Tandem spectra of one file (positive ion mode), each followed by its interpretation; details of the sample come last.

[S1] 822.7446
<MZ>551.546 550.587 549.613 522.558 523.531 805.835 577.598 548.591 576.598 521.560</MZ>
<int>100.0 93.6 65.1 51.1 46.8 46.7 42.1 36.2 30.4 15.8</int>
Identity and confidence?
Tentative composition C51H98NO6+. What was isolated is the M+2 isotope of that ion. Retention 1633 s.

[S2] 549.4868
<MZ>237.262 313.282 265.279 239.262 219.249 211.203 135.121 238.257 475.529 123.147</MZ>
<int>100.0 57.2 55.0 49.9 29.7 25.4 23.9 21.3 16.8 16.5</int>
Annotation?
Tentative composition C35H65O4+. Retention 1633 s.

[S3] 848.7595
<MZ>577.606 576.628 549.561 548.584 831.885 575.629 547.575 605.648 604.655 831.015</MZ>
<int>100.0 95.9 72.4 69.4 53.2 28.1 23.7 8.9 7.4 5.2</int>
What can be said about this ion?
The ion is C53H100NO6+. What was isolated is the M+2 isotope of that ion. Retention 1634 s.

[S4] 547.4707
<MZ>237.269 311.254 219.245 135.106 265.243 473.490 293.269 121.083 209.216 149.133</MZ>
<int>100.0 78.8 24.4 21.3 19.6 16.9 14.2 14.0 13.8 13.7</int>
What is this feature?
Tentative composition C35H63O4+. Much of the strong signal is not assigned to this ion. Retention 1635 s.

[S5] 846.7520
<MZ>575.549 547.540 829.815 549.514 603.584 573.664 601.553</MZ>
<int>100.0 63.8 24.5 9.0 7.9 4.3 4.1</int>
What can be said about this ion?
The ion is C53H100NO6+. A better scan would help confirm this. Retention 1636 s.

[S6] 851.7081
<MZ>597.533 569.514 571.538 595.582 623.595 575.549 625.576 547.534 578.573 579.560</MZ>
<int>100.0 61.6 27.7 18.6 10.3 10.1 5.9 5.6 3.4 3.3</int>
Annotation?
The ion is C53H96NaO6+. A better scan would help confirm this. Retention 1638 s.

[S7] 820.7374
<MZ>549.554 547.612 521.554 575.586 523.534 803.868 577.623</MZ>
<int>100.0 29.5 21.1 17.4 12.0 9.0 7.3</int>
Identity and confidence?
The ion is C51H98NO6+. A better scan would help confirm this. Much of the strong signal is not assigned to this ion. Retention 1640 s.

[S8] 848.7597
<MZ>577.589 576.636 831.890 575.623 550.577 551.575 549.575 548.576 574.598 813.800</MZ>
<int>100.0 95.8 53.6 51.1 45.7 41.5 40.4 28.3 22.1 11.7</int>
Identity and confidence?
The ion is C53H100NO6+. What was isolated is the M+2 isotope of that ion. Retention 1644 s.

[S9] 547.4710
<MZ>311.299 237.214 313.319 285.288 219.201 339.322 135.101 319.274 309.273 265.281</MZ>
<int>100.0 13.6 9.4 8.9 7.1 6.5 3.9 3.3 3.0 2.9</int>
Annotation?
The ion is C35H63O4+. A better scan would help confirm this. Much of the strong signal is not assigned to this ion. Retention 1645 s.

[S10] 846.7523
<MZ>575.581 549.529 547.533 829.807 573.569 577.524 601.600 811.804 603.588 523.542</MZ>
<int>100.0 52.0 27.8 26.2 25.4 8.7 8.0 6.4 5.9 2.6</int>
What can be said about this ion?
Tentative composition C53H100NO6+. Retention 1646 s.

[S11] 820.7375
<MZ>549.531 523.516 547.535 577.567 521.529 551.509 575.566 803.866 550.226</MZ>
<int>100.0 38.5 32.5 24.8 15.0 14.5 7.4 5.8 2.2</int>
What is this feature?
Tentative composition C51H98NO6+. Retention 1651 s.

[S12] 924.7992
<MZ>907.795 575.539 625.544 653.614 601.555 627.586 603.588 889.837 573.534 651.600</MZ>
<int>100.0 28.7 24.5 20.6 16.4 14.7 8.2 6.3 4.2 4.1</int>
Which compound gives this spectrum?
Tentative composition C59H106NO6+. Retention 1655 s.

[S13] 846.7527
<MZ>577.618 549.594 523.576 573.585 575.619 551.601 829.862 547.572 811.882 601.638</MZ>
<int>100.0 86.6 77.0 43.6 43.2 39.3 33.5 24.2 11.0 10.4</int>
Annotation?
Tentative composition C53H100NO6+. A better scan would help confirm this. Retention 1655 s.

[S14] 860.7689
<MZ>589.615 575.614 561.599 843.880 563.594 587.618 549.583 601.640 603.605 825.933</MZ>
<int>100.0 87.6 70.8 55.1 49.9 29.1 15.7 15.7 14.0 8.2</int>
<assignment>"" "C40H79O+" "C39H77O+" "" "" "" "" "" "" ""</assignment>
What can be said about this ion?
Tentative composition C54H102NO6+. A better scan would help confirm this. (p = 0.74). Retention 1656 s.

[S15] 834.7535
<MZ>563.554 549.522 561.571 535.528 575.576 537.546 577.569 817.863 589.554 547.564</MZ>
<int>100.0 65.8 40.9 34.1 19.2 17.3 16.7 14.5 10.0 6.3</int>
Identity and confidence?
Tentative composition C52H100NO6+. A better scan would help confirm this. Retention 1657 s.

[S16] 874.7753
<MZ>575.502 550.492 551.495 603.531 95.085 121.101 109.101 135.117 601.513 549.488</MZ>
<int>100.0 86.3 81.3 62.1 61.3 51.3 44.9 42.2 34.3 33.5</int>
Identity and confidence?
Tentative composition C55H102NO6+. Retention 1657 s.

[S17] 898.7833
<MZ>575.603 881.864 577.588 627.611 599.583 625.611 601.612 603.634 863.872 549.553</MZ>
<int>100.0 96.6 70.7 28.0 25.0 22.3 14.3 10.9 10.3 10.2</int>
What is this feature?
Tentative composition C57H104NO6+. Retention 1660 s.

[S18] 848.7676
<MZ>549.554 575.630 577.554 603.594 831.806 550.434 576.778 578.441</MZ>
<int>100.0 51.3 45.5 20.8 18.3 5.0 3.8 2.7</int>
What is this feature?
Tentative composition C53H102NO6+. Much of the strong signal is not assigned to this ion. Retention 1661 s.

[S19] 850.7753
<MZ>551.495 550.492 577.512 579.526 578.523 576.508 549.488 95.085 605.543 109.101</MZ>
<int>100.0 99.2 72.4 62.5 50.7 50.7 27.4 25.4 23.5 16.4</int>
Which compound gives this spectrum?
The ion is C53H102NO6+. What was isolated is the M+2 isotope of that ion. Retention 1663 s.

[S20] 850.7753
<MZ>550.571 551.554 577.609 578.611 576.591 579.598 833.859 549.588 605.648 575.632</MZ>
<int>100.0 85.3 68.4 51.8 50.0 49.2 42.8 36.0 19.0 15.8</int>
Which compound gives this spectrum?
Tentative composition C53H102NO6+. What was isolated is the M+2 isotope of that ion. Retention 1663 s.

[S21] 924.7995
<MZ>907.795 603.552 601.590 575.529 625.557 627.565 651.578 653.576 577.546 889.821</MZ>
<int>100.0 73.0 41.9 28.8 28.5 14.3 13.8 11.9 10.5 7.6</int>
<assignment>"" "C43H71O+" "" "C37H69NO3+•" "C42H73O3+" "" "" "C43H75NO3+•" "" ""</assignment>
Best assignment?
Tentative composition C59H106NO6+. (p = 0.87). Retention 1664 s.

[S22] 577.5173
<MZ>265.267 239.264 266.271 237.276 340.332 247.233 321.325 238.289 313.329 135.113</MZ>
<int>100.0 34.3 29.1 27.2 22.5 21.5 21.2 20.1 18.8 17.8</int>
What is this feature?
The ion is C37H69O4+. A better scan would help confirm this. Retention 1665 s.

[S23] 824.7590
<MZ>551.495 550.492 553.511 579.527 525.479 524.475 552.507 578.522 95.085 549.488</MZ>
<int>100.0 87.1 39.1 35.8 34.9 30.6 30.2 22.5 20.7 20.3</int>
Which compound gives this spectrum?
Tentative composition C51H100NO6+. What was isolated is the M+2 isotope of that ion. Retention 1666 s.

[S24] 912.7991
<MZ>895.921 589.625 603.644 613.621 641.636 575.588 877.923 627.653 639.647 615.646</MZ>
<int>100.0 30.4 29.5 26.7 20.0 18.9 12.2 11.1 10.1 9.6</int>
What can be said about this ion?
The ion is C58H106NO6+. A better scan would help confirm this. Retention 1668 s.

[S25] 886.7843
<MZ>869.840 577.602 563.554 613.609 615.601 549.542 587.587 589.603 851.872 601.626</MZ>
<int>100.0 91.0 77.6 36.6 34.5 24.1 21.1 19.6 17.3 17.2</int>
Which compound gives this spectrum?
Tentative composition C56H104NO6+. Retention 1669 s.

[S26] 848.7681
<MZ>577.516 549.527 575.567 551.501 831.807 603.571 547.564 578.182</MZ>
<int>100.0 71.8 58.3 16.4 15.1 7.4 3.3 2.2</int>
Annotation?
The ion is C53H102NO6+. Retention 1670 s.

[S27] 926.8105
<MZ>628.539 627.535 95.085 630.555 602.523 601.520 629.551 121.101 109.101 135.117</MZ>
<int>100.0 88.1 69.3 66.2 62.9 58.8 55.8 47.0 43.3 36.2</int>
<assignment>"" "C41H71O4+" "C7H11+" "" "" "C39H69O4+" "C41H73O4+" "C9H13+" "C8H13+" "C10H15+"</assignment>
Which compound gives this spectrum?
The ion is C59H108NO6+. Class: Glycerolipids. (p = 0.93). Retention 1670 s.

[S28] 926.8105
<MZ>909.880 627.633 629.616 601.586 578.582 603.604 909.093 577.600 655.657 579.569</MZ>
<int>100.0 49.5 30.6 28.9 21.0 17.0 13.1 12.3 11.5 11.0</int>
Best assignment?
Tentative composition C59H106NO6+. What was isolated is the M+2 isotope of that ion. Retention 1671 s.

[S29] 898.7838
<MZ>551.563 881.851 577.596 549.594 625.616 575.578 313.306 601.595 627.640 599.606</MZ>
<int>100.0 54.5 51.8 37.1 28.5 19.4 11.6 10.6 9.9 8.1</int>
<assignment>"" "" "" "" "" "C39H75O2+" "" "C41H77O2+" "" ""</assignment>
Which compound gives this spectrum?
Tentative composition C57H104NO6+. A better scan would help confirm this. (p = 0.75). Retention 1671 s.

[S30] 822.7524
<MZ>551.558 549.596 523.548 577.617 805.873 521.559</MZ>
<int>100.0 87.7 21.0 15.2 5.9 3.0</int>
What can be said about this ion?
Tentative composition C51H100NO6+. A better scan would help confirm this. Retention 1672 s.

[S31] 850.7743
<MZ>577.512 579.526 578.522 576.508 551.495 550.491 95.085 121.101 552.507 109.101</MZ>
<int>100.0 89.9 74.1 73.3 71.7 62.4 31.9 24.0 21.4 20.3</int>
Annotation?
Tentative composition C53H102NO6+. What was isolated is the M+2 isotope of that ion. Retention 1672 s.

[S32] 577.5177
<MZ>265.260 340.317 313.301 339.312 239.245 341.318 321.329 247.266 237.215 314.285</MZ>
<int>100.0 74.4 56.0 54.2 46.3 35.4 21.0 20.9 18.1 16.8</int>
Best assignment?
The ion is C37H69O4+. A better scan would help confirm this. Retention 1674 s.

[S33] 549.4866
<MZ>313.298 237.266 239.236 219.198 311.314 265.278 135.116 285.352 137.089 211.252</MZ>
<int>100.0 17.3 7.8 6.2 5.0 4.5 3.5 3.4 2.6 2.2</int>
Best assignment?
The ion is C35H65O4+. A better scan would help confirm this. Much of the strong signal is not assigned to this ion. Retention 1675 s.

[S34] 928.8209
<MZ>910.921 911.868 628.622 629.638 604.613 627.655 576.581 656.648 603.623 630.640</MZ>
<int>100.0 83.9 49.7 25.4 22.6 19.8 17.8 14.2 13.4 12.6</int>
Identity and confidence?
The ion is C59H108NO6+. What was isolated is the M+2 isotope of that ion. Retention 1676 s.

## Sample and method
Species: Homo sapiens
Instrument: LTQ Orbitrap Velos
Preparation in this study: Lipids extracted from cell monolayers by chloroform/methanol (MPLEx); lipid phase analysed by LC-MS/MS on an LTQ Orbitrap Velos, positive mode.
This injection: extract: chloroform/methanol lipid phase (MPLEx); method: lipidomics LC-MS/MS positive mode, LTQ Orbitrap Velos; time: 48 h; treatment: Ebola virus infection; material: hepatocarcinoma cell line cells
Data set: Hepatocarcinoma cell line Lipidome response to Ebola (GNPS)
